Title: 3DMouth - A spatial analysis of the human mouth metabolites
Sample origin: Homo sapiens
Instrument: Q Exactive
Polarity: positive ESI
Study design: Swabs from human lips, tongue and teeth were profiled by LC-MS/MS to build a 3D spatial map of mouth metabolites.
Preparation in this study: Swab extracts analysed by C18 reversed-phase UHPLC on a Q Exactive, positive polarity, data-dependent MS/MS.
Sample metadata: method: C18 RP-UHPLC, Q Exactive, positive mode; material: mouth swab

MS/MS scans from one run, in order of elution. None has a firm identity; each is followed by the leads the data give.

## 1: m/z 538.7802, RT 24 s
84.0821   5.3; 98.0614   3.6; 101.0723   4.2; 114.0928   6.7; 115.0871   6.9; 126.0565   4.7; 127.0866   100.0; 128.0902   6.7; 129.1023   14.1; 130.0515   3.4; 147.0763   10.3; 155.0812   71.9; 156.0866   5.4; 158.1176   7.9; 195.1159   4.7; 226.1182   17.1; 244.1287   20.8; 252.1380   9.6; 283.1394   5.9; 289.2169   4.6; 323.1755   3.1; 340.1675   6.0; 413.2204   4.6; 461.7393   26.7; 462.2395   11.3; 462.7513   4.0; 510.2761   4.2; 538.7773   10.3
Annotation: By mass alone: 115.0871 C5H11N2O+, 84.0821 C5H10N+.

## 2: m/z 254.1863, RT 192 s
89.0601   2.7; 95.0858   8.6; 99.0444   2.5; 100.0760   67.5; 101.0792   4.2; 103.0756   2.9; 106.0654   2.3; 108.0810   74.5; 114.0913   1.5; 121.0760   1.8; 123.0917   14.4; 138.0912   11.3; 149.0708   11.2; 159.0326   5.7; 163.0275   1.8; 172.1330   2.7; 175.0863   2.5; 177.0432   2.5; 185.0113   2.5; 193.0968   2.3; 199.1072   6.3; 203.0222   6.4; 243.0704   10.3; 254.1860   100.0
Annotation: Ranked ion formulas (unconfirmed): C13H24N3O2+ (61% of fragment height).

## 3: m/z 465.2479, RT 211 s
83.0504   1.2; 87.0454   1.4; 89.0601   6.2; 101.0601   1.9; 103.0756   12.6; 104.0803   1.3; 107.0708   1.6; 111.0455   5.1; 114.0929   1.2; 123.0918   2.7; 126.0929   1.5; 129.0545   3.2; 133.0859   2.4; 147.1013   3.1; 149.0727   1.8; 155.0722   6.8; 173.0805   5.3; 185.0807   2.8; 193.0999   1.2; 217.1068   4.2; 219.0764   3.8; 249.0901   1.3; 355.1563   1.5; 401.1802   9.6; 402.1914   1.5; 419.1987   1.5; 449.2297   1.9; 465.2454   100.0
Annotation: C20H42KO9+; most likely C20H42O9 as [M+K]+. No structure assigned. This ion alone may not settle the call.
Peak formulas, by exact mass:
  83.0504: C5H7O+
  87.0454: C4H7O2+
  89.0601: C4H9O2+
  101.0601: C5H9O2+
  103.0756: C5H11O2+
  107.0708: C4H11O3+
  111.0455: C6H7O2+
  129.0545: C6H9O3+
  133.0859: C6H13O3+
  147.1013: C7H15O3+
  149.0727: C8H14K+
  173.0805: C8H13O4+
  185.0807: C9H13O4+
  217.1068: C10H17O5+
  219.0764: C11H16KO2+
  465.2454: C20H42KO9+ (precursor)

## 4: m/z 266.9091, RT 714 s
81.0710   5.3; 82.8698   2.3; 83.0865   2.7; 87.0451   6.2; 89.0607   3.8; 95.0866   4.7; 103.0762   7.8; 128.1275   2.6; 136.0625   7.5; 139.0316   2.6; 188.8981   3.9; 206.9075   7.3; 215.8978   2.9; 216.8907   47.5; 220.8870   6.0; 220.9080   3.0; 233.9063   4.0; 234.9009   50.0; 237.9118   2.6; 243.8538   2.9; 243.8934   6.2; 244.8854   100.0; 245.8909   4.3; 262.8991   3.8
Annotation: Likely inorganic or metal-containing ion.
